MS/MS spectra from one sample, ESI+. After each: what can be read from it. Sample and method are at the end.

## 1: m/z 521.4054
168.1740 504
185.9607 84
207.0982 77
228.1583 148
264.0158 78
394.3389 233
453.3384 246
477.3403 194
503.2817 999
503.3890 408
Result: Ion formula C29H53N4O4+; adduct and structure open. A better scan would help confirm this. Retention time: 6.3 min.

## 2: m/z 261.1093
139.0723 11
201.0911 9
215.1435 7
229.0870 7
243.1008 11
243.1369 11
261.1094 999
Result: Best ion formula, uncertain: C13H18NaO4+. A better scan would help confirm this. Retention time: 6.6 min.

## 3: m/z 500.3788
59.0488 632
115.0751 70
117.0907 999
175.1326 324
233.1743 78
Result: Likely PPG (8), CC(O)COC(C)COC(C)COC(C)COC(C)COC(C)COC(C)COC(C)CO (C24H50O9, [M+NH4]+). Likely class: Organooxygen compounds. Retention time: 7.1 min.
Ranked candidates for C24H50O9 [M+NH4]+: PPG (8), CC(O)COC(C)COC(C)COC(C)COC(C)COC(C)COC(C)COC(C)CO 0.72; CC(O)COC(C)COC(C)COC(C)COCC(C)OCC(C)OCC(C)OCC(C)O 0.06; something else 0.22
Peak formulas, by exact mass: 59.0488 C3H7O+; 115.0751 C6H11O2+; 117.0907 C6H13O2+; 175.1326 C9H19O3+; 233.1743 C12H25O4+

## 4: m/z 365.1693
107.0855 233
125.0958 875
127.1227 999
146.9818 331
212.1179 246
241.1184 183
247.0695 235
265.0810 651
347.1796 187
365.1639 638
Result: Likely formula C14H31O7P ([M+Na]+, ion C14H31NaO7P+). A better scan would help confirm this. Retention time: 7.3 min.
Ranked candidates for C14H31O7P [M+Na]+: bis(2-butoxyethyl) 2-hydroxyethyl phosphate, CCCCOCCOP(=O)(OCCO)OCCOCCCC 0.35; something else 0.65
Peak formulas, by exact mass: 107.0855 C8H11+; 125.0958 C8H13O+; 146.9818 C2H5NaO4P+; 241.1184 C9H22O5P+; 247.0695 C8H17NaO5P+; 265.0810 C8H19NaO6P+

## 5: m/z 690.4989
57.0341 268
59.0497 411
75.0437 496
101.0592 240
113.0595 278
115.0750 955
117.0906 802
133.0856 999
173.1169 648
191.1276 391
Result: Likely formula C33H68O13 ([M+NH4]+, ion C33H72NO13+). Retention time: 7.7 min.
Peak formulas, by exact mass: 57.0341 C3H5O+; 59.0497 C3H7O+; 75.0437 C3H7O2+; 101.0592 C5H9O2+; 113.0595 C6H9O2+; 115.0750 C6H11O2+; 117.0906 C6H13O2+; 133.0856 C6H13O3+; 173.1169 C9H17O3+; 191.1276 C9H19O4+

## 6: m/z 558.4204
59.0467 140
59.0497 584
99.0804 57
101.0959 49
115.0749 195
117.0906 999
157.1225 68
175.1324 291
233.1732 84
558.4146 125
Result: [M+NH4]+ of C27H56O10; best candidate, uncertain: PPG (9), CC(O)COC(C)COC(C)COC(C)COC(C)COC(C)COC(C)COC(C)COC(C)CO. Retention time: 7.9 min.
Ranked candidates for C27H56O10 [M+NH4]+: PPG (9), CC(O)COC(C)COC(C)COC(C)COC(C)COC(C)COC(C)COC(C)COC(C)CO 0.70; something else 0.30
Peak formulas, by exact mass: 59.0497 C3H7O+; 99.0804 C6H11O+; 101.0959 C6H13O+; 115.0749 C6H11O2+; 117.0906 C6H13O2+; 157.1225 C9H17O2+; 175.1324 C9H19O3+; 233.1732 C12H25O4+; 558.4146 precursor

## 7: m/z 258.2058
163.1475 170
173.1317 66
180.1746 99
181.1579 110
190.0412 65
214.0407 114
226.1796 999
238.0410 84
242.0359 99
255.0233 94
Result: Likely formula C14H27NO3 ([M+H]+, ion C14H28NO3+). A better scan would help confirm this. Retention time: 8.0 min.
Peak formulas, by exact mass: 163.1475 C12H19+ (C2H9NO3 lost); 173.1317 C13H17+ (CH11NO3 lost); 180.1746 C12H22N+ (C2H6O3 lost); 181.1579 C12H21O+ (C2H7NO2 lost); 226.1796 C13H24NO2+ (CH4O lost)

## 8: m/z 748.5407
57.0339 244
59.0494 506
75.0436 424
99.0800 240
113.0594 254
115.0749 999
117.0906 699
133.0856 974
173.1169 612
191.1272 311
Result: Likely formula C36H74O14 ([M+NH4]+, ion C36H78NO14+). Retention time: 8.1 min.
Peak formulas, by exact mass: 57.0339 C3H5O+; 59.0494 C3H7O+; 75.0436 C3H7O2+; 99.0800 C6H11O+; 113.0594 C6H9O2+; 115.0749 C6H11O2+; 117.0906 C6H13O2+; 133.0856 C6H13O3+; 173.1169 C9H17O3+; 191.1272 C9H19O4+

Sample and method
Source given for the study: environmental samples
Acquired on: LTQ Orbitrap Elite
Sample metadata: material: sea spray aerosol on filter
Dataset: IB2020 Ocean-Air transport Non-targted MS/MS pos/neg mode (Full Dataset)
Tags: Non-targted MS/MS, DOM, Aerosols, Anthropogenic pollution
